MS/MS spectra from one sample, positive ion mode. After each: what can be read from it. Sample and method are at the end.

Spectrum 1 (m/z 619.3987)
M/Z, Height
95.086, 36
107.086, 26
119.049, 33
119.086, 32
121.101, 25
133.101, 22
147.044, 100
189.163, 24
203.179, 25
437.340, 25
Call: Tentatively 3-O-cis-Coumaroylmaslinic acid, CC1(C)CCC2(C(=O)O)CCC3(C)C(=CCC4C5(C)CC(O)C(OC(=O)C=Cc6ccc(O)cc6)C(C)(C)C5CCC43C)C2C1 or a related isomer (C39H54O6, [M+H]+). Likely class: Prenol lipids. CE 27.5.
Chance of each structure for C39H54O6 [M+H]+: 3-O-cis-Coumaroylmaslinic acid, CC1(C)CCC2(C(=O)O)CCC3(C)C(=CCC4C5(C)CC(O)C(OC(=O)C=Cc6ccc(O)cc6)C(C)(C)C5CCC43C)C2C1 (12%); CC1CCC2(C(=O)O)CCC3(C)C(=CCC4C5(C)CC(O)C(OC(=O)C=Cc6ccc(O)cc6)C(C)(C)C5CCC43C)C2C1C (7%); coumaroylhederagenin, CC1(C)CCC2(C(=O)O)CCC3(C)C(=CCC4C5(C)CCC(O)C(C)(COC(=O)C=Cc6ccc(O)cc6)C5CCC43C)C2C1 (3%); other (78%)
Peak formulas, by exact mass: 95.086: C7H11+; 107.086: C8H11+; 119.049: C8H7O+; 119.086: C9H11+; 121.101: C9H13+; 133.101: C10H13+; 147.044: C9H7O2+; 189.163: C14H21+; 203.179: C15H23+; 437.340: C30H45O2+ loss of C9H10O4

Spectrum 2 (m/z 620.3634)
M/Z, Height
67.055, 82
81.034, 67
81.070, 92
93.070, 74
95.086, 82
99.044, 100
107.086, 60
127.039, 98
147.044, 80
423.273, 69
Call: Tentatively CCC=CCC=CCC=CCCCCCCCC(=O)OCC1OC(CO)(OC2OC(CO)C(O)C(O)C2O)C(O)C1O or a related isomer (C30H50O12, [M+NH4]+). CE 27.5.
Chance of each structure for C30H50O12 [M+NH4]+: CCC=CCC=CCC=CCCCCCCCC(=O)OCC1OC(CO)(OC2OC(CO)C(O)C(O)C2O)C(O)C1O (7%); CCC=CCC=CCC=CCCCCCCCC(=O)OCC1OC(OC2(CO)OC(CO)C(O)C2O)C(O)C(O)C1O (7%); CCC=CCC=CCC=CCCCCCCCC(=O)OCC1(OC2OC(CO)C(O)C(O)C2O)OC(CO)C(O)C1O (7%); other (79%)
Peak formulas, by exact mass: 67.055: C5H7+; 81.034: C5H5O+; 81.070: C6H9+; 93.070: C7H9+; 95.086: C7H11+; 99.044: C5H7O2+; 107.086: C8H11+; 127.039: C6H7O3+; 147.044: C9H7O2+; 423.273: C24H39O6+ loss of C6H15NO6

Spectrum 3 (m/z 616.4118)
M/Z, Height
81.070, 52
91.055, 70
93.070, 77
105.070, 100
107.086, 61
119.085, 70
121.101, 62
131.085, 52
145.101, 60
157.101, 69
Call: Fragments with one fitting formula: 157.101 C12H13+, 145.101 C11H13+, 131.085 C10H11+, 121.101 C9H13+, 119.085 C9H11+, 107.086 C8H11+, 105.070 C8H9+, 93.070 C7H9+, 91.055 C7H7+, 81.070 C6H9+. Commonly read as 91.055 (benzyl or tropylium), though other structures fit. CE 27.5.

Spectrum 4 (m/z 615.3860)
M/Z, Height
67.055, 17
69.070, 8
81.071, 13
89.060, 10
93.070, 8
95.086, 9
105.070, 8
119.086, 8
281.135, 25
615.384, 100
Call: Fragments with one fitting formula: 119.086 C9H11+, 105.070 C8H9+, 95.086 C7H11+, 93.070 C7H9+, 89.060 C4H9O2+, 81.071 C6H9+, 69.070 C5H9+, 67.055 C5H7+. Commonly read as 89.060 (polyethylene glycol unit), though other structures fit. Formula candidates: C34H56NaO8+, score 0.16. CE 27.5.

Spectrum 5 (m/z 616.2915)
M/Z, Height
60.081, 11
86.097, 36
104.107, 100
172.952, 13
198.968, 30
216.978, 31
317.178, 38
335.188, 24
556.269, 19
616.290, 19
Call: Fragments with one fitting formula: 104.107 C5H14NO+, 86.097 C5H12N+. Commonly read as 104.107 (choline), though other structures fit. CE 27.5.

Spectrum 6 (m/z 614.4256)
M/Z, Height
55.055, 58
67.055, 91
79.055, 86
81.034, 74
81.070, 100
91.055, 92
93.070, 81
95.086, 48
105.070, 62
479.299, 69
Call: Ion C33H60NO9+, likely [M+NH4]+ of C33H56O9; structure open. CE 27.5.
Peak formulas, by exact mass: 55.055: C4H7+; 67.055: C5H7+; 79.055: C6H7+; 81.034: C5H5O+; 81.070: C6H9+; 91.055: C7H7+; 93.070: C7H9+; 95.086: C7H11+; 105.070: C8H9+

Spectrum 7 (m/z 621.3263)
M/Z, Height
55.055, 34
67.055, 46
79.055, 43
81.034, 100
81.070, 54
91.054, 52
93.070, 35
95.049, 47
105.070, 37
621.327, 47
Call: Ion formula probably C33H49O11+. CE 27.5.
Peak formulas, by exact mass: 55.055: C4H7+; 67.055: C5H7+; 79.055: C6H7+; 81.034: C5H5O+; 81.070: C6H9+; 91.054: C7H7+; 93.070: C7H9+; 95.049: C6H7O+; 105.070: C8H9+; 621.327: precursor

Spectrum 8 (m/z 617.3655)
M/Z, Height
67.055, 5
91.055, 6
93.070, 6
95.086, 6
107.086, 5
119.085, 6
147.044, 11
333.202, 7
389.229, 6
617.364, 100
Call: Ion C33H54NaO9+, likely [M+Na]+ of C33H54O9; structure open. CE 27.5.
Peak formulas, by exact mass: 67.055: C5H7+; 91.055: C7H7+; 93.070: C7H9+; 95.086: C7H11+; 107.086: C8H11+; 119.085: C9H11+; 147.044: C9H7O2+; 617.364: precursor

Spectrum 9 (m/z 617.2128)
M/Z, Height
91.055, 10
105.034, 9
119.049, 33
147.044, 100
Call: Fragments with one fitting formula: 91.055 C7H7+. Formula candidates: C33H33N2O10+, score 0.14. CE 27.5.

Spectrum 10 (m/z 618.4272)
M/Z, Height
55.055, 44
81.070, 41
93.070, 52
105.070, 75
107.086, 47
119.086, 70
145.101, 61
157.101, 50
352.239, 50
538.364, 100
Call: Fragments with one fitting formula: 157.101 C12H13+, 145.101 C11H13+, 119.086 C9H11+, 107.086 C8H11+, 105.070 C8H9+, 93.070 C7H9+, 81.070 C6H9+. CE 27.5.

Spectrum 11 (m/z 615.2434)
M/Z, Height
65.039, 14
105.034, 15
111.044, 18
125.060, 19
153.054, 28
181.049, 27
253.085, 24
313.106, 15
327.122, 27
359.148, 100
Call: Ion C32H39O12+, likely [M+H]+ of C32H38O12; structure open. CE 27.5.
Chance of each structure for C32H38O12 [M+H]+: COc1cc(C(=O)C(CO)Oc2c(OC)cc(C3Oc4c(OC)cc(CCCO)cc4C3CO)cc2OC)cc(OC)c1O (in silico) (21%); other (79%)
Peak formulas, by exact mass: 65.039: C5H5+; 105.034: C7H5O+; 111.044: C6H7O2+; 125.060: C7H9O2+; 153.054: C8H9O3+; 181.049: C9H9O4+; 327.122: C19H19O5+; 359.148: C20H23O6+

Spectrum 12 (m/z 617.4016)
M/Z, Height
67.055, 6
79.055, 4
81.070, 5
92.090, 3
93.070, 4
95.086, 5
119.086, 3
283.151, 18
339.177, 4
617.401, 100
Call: Ion C34H58NaO8+, likely [M+Na]+ of C34H58O8; structure open. CE 27.5.
Peak formulas, by exact mass: 67.055: C5H7+; 79.055: C6H7+; 81.070: C6H9+; 93.070: C7H9+; 95.086: C7H11+; 119.086: C9H11+; 283.151: C13H24NaO5+; 617.401: precursor

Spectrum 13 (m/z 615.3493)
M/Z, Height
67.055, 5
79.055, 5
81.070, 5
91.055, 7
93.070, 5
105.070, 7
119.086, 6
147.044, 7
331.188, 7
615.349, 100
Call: Ion C33H52NaO9+, likely [M+Na]+ of C33H52O9; structure open. CE 27.5.
Peak formulas, by exact mass: 67.055: C5H7+; 79.055: C6H7+; 81.070: C6H9+; 91.055: C7H7+; 93.070: C7H9+; 105.070: C8H9+; 119.086: C9H11+; 147.044: C9H7O2+; 331.188: C18H28NaO4+; 615.349: precursor

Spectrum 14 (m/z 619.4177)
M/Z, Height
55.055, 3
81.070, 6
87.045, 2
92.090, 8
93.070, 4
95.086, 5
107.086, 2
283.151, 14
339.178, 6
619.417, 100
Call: Ion C34H60NaO8+, likely [M+Na]+ of C34H60O8; structure open. CE 27.5.
Peak formulas, by exact mass: 55.055: C4H7+; 81.070: C6H9+; 87.045: C4H7O2+; 93.070: C7H9+; 95.086: C7H11+; 107.086: C8H11+; 339.178: C16H28NaO6+; 619.417: precursor

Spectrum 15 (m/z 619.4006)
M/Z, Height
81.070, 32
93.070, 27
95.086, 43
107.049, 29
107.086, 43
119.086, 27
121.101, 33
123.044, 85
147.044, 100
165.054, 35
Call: Tentatively 3-O-cis-Coumaroylmaslinic acid, CC1(C)CCC2(C(=O)O)CCC3(C)C(=CCC4C5(C)CC(O)C(OC(=O)C=Cc6ccc(O)cc6)C(C)(C)C5CCC43C)C2C1 or a related isomer (C39H54O6, [M+H]+). CE 27.5.
Chance of each structure for C39H54O6 [M+H]+: 3-O-cis-Coumaroylmaslinic acid, CC1(C)CCC2(C(=O)O)CCC3(C)C(=CCC4C5(C)CC(O)C(OC(=O)C=Cc6ccc(O)cc6)C(C)(C)C5CCC43C)C2C1 (12%); CC1CCC2(C(=O)O)CCC3(C)C(=CCC4C5(C)CC(O)C(OC(=O)C=Cc6ccc(O)cc6)C(C)(C)C5CCC43C)C2C1C (7%); coumaroylhederagenin, CC1(C)CCC2(C(=O)O)CCC3(C)C(=CCC4C5(C)CCC(O)C(C)(COC(=O)C=Cc6ccc(O)cc6)C5CCC43C)C2C1 (3%); other (78%)
Peak formulas, by exact mass: 81.070: C6H9+; 93.070: C7H9+; 95.086: C7H11+; 107.049: C7H7O+; 107.086: C8H11+; 119.086: C9H11+; 121.101: C9H13+; 123.044: C7H7O2+; 147.044: C9H7O2+; 165.054: C9H9O3+

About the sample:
Species named by the depositors: Prunus persica
MS platform: Q Exactive
Title: Reference metabolome of Prunus persica, several tissues, redundant spectra removed
